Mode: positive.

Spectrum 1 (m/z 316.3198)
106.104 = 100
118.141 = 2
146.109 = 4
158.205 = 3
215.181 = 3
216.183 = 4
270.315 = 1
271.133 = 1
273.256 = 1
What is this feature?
Tentative composition C19H42NO2+. A better scan would help confirm this. Some main peaks are unassigned, so the spectrum may be mixed. Retention 678 s.

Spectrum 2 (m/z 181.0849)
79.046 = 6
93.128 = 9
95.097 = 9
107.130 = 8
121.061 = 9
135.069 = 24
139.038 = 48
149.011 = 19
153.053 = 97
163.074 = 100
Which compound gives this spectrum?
Tentative composition C10H13O3+. A better scan would help confirm this. Confidence 0.79. Retention 671 s.
Fragment ions: 139.038 = C7H7O3+ loss of C3H6; 153.053 = C8H9O3+ loss of C2H4; 163.074 = C10H11O2+ loss of H2O

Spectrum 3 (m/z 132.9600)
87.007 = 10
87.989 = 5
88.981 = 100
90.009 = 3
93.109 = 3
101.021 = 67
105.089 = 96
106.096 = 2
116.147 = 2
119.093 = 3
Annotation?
Likely inorganic or metal-containing ion. A better scan would help confirm this. Confidence 0.78. Retention 669 s.

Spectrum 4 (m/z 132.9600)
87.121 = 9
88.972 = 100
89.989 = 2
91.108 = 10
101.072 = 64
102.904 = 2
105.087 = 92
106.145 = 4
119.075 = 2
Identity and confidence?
Likely inorganic or metal-containing ion. A better scan would help confirm this. Confidence 0.78. Retention 667 s.

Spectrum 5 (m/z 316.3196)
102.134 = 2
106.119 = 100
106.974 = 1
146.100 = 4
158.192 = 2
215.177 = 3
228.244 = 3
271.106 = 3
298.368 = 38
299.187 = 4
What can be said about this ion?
Tentative composition C19H42NO2+. A better scan would help confirm this. Some main peaks are unassigned, so the spectrum may be mixed. Retention 673 s.

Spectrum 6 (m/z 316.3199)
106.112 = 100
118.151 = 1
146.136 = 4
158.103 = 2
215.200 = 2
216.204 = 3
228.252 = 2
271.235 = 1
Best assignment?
Tentative composition C19H42NO2+. A better scan would help confirm this. Some main peaks are unassigned, so the spectrum may be mixed. Retention 677 s.

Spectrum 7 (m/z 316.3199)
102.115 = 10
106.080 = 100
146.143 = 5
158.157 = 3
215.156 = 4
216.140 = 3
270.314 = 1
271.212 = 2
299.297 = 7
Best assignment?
Tentative composition C19H42NO2+. A better scan would help confirm this. Some main peaks are unassigned, so the spectrum may be mixed. Retention 676 s.

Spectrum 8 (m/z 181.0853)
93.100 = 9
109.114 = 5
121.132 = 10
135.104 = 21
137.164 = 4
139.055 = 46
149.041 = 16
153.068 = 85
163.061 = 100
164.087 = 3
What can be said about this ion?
Tentative composition C10H13O3+. A better scan would help confirm this. Some main peaks are unassigned, so the spectrum may be mixed. Retention 676 s.

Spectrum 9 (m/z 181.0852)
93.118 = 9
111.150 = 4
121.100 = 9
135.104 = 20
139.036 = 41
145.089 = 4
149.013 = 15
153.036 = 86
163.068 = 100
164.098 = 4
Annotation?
Tentative composition C10H13O3+. A better scan would help confirm this. Some main peaks are unassigned, so the spectrum may be mixed. Retention 674 s.

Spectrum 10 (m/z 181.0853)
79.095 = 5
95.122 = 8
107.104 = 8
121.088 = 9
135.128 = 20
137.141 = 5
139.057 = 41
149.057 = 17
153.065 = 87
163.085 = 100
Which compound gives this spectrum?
Tentative composition C10H13O3+. A better scan would help confirm this. Some main peaks are unassigned, so the spectrum may be mixed. Retention 677 s.

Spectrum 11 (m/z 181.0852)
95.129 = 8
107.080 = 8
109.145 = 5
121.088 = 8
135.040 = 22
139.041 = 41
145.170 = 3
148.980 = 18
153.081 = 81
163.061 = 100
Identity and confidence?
Tentative composition C10H13O3+. A better scan would help confirm this. Some main peaks are unassigned, so the spectrum may be mixed. Retention 680 s.

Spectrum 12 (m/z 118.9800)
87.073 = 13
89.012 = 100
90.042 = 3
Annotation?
Likely inorganic or metal-containing ion. A better scan would help confirm this. Confidence 0.78. Retention 679 s.

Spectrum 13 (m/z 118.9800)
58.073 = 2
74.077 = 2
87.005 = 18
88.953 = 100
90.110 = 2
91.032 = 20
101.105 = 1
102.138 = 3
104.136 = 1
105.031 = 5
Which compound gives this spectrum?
Likely inorganic or metal-containing ion. A better scan would help confirm this. Confidence 0.78. Retention 680 s.

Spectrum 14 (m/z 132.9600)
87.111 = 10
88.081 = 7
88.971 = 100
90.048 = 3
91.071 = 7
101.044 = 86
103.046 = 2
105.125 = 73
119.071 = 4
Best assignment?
Likely inorganic or metal-containing ion. A better scan would help confirm this. Confidence 0.78. Retention 671 s.

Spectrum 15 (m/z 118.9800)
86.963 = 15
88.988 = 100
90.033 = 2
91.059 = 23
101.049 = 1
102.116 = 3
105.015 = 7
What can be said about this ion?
Likely inorganic or metal-containing ion. A better scan would help confirm this. Confidence 0.78. Retention 665 s.

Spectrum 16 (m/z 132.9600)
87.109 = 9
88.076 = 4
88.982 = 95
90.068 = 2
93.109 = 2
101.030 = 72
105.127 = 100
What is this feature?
Likely inorganic or metal-containing ion. A better scan would help confirm this. Confidence 0.78. Retention 666 s.

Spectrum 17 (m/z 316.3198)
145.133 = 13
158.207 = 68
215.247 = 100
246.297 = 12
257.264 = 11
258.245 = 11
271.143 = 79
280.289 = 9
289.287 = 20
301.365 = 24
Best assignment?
Tentative composition C19H42NO2+. A better scan would help confirm this. Some main peaks are unassigned, so the spectrum may be mixed. Retention 675 s.

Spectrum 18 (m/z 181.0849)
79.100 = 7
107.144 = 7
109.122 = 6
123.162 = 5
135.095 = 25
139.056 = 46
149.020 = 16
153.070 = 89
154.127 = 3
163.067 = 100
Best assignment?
Tentative composition C10H13O3+. A better scan would help confirm this. Some main peaks are unassigned, so the spectrum may be mixed. Retention 670 s.

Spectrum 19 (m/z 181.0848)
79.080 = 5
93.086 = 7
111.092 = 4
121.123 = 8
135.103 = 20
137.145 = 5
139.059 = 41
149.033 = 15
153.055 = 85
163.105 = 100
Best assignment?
Tentative composition C10H13O3+. A better scan would help confirm this. Some main peaks are unassigned, so the spectrum may be mixed. Retention 668 s.

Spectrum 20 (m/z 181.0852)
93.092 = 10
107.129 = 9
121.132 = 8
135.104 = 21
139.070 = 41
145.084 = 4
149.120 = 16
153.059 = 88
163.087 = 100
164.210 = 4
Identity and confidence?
Tentative composition C10H13O3+. A better scan would help confirm this. Some main peaks are unassigned, so the spectrum may be mixed. Retention 674 s.

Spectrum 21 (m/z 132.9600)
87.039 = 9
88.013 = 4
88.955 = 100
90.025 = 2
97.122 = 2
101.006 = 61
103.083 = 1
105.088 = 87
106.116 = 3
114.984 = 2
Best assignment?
Likely inorganic or metal-containing ion. A better scan would help confirm this. Confidence 0.78. Retention 668 s.

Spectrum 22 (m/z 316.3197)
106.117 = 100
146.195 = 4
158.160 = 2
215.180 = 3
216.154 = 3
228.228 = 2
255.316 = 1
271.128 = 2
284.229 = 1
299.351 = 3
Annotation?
Tentative composition C19H42NO2+. A better scan would help confirm this. Some main peaks are unassigned, so the spectrum may be mixed. Retention 673 s.

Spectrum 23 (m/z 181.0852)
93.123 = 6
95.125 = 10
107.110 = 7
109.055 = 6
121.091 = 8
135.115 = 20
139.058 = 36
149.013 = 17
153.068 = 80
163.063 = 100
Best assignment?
Tentative composition C10H13O3+. A better scan would help confirm this. Some main peaks are unassigned, so the spectrum may be mixed. Retention 678 s.

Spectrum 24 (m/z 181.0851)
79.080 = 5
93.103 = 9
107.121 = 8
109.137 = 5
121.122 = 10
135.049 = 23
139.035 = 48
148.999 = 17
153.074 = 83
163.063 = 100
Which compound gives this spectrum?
Tentative composition C10H13O3+. A better scan would help confirm this. Some main peaks are unassigned, so the spectrum may be mixed. Retention 673 s.

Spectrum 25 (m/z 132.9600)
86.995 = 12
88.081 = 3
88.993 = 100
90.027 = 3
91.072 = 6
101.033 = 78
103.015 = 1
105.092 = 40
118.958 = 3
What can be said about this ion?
Likely inorganic or metal-containing ion. A better scan would help confirm this. Confidence 0.78. Retention 678 s.

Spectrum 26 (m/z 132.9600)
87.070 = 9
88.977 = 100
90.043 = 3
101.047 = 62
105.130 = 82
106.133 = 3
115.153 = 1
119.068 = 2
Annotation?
Likely inorganic or metal-containing ion. A better scan would help confirm this. Confidence 0.78. Retention 669 s.

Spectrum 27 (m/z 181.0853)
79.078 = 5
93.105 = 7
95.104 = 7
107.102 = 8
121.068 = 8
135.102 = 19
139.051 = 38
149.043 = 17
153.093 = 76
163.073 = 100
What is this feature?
Tentative composition C10H13O3+. A better scan would help confirm this. Retention 679 s.

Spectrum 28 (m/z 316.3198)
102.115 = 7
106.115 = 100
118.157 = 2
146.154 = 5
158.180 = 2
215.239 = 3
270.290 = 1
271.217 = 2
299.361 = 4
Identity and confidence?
Tentative composition C19H42NO2+. A better scan would help confirm this. Some main peaks are unassigned, so the spectrum may be mixed. Retention 674 s.

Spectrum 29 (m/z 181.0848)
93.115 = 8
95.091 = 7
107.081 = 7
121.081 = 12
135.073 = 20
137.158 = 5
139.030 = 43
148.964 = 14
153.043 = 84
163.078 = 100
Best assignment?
Tentative composition C10H13O3+. A better scan would help confirm this. Some main peaks are unassigned, so the spectrum may be mixed. Retention 668 s.

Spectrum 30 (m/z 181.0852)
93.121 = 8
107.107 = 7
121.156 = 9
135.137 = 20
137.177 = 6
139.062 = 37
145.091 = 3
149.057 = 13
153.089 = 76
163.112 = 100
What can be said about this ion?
Tentative composition C10H13O3+. A better scan would help confirm this. Some main peaks are unassigned, so the spectrum may be mixed. Retention 675 s.

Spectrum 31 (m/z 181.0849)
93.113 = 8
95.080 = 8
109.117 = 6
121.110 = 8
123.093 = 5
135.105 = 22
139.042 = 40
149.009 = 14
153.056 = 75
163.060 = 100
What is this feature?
Tentative composition C10H13O3+. A better scan would help confirm this. Some main peaks are unassigned, so the spectrum may be mixed. Retention 669 s.

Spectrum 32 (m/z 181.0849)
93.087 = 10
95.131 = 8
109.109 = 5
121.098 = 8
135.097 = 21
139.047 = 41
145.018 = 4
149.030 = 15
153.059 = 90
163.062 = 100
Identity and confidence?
Tentative composition C10H13O3+. A better scan would help confirm this. Some main peaks are unassigned, so the spectrum may be mixed. Retention 672 s.

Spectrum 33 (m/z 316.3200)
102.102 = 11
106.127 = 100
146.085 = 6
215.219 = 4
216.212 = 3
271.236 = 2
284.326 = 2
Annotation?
Tentative composition C19H42NO2+. A better scan would help confirm this. Some main peaks are unassigned, so the spectrum may be mixed. Retention 678 s.

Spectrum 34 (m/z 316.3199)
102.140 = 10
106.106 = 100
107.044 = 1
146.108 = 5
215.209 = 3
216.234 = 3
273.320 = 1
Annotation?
Tentative composition C19H42NO2+. A better scan would help confirm this. Some main peaks are unassigned, so the spectrum may be mixed. Retention 679 s.

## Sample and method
Species: Homo sapiens
Instrument: LTQ Orbitrap Velos (Thermo Scientific)
Sample: material: maternal plasma
Title: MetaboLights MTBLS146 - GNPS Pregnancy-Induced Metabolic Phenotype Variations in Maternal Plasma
Keywords: Homo sapiens
